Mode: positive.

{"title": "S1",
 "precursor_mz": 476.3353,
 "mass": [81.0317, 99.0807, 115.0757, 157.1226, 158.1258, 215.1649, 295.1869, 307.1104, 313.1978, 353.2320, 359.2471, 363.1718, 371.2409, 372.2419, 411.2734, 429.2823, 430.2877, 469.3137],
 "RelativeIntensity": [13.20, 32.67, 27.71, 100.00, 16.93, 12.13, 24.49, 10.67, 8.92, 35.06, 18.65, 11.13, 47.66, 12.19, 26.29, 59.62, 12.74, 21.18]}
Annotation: By mass alone: 157.1226 C9H17O2+, 115.0757 C6H11O2+, 99.0807 C6H11O+. Retention time: 8.2 min.

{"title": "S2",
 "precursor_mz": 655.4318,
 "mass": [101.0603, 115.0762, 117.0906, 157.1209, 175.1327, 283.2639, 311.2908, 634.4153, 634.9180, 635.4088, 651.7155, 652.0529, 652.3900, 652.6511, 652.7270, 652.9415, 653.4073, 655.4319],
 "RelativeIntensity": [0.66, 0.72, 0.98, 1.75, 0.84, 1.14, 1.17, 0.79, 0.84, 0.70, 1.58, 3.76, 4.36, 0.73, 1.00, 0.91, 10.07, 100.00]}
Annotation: By mass alone: 115.0762 C6H11O2+, 101.0603 C5H9O2+. Retention time: 8.5 min.

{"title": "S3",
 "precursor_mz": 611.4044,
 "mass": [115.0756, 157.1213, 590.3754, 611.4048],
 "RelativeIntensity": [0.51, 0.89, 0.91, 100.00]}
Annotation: The ion is C32H61NaO7P+. This ion alone may not settle the call. Confidence 0.95. Retention time: 8.6 min.
Peak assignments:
  m/z 611.4048 C32H61NaO7P+ (precursor)
  m/z 157.1213 C9H17O2+
  m/z 115.0756 C6H11O2+

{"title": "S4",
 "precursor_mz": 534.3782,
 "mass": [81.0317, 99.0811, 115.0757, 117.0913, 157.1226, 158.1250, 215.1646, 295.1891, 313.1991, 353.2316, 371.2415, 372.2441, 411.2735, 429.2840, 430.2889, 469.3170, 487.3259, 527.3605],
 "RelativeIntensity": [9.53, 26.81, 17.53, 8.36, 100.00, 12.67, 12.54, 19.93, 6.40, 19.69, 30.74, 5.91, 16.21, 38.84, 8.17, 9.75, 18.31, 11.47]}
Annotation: By mass alone: 157.1226 C9H17O2+, 117.0913 C6H13O2+, 115.0757 C6H11O2+, 99.0811 C6H11O+. Retention time: 8.7 min.

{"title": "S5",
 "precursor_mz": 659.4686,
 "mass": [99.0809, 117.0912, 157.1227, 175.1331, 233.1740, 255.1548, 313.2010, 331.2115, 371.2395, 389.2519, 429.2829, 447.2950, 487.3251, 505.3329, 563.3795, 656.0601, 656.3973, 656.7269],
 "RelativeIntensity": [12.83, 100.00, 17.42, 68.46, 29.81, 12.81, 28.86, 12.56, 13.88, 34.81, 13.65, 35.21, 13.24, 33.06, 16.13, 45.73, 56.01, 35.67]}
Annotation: By mass alone: 157.1227 C9H17O2+, 117.0912 C6H13O2+, 99.0809 C6H11O+. Retention time: 8.7 min.

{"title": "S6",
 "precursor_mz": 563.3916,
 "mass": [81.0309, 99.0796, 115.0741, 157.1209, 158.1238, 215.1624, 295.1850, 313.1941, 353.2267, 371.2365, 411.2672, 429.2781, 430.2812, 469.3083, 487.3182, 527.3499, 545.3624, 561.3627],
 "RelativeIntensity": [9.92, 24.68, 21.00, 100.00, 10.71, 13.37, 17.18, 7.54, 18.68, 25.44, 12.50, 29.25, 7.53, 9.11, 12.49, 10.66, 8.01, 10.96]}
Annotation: Candidate ion formulas, none certain: C28H55N2O9+ 0.10. Retention time: 8.9 min.

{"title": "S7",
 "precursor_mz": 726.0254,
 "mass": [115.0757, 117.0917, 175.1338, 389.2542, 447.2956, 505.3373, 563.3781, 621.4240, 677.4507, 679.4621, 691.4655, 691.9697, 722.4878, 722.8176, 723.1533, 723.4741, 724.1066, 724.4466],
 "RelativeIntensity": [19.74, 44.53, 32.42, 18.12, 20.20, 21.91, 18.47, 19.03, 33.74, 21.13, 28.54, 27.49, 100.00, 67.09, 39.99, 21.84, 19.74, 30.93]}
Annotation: By mass alone: 117.0917 C6H13O2+, 115.0757 C6H11O2+. Retention time: 9.2 min.

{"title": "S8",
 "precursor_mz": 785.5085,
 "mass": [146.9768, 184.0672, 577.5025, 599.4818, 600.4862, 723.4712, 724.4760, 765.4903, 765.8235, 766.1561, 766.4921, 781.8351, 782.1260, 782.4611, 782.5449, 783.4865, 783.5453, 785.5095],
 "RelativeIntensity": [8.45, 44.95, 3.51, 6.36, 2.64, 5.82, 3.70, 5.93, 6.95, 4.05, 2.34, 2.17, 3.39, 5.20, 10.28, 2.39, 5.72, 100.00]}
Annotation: Ion formula probably C41H74N2O10P+. Retention time: 9.8 min.

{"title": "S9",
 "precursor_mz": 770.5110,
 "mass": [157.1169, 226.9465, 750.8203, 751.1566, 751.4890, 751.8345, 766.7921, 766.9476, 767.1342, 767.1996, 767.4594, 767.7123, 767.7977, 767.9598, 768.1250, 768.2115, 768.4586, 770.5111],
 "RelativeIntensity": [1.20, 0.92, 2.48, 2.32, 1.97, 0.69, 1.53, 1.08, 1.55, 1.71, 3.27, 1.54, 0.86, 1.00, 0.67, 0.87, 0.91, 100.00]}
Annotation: Ion formula probably C43H74NNaO7P+. This ion alone may not settle the call. Retention time: 10.0 min.

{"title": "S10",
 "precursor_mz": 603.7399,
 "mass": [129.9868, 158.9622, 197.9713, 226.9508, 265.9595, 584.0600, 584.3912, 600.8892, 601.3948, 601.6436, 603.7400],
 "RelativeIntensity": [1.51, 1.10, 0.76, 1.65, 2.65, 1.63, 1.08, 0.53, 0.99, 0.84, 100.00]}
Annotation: Reads as inorganic or metal-containing ion. Confidence 0.80. Retention time: 11.2 min.

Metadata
Species: Mus musculus
MS platform: impact
Preparation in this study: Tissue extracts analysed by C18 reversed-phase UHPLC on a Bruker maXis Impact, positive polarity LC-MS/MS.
Sample metadata: material: vagina; method: C18 RP-UHPLC positive maXis Impact; treatment: Candida colonization
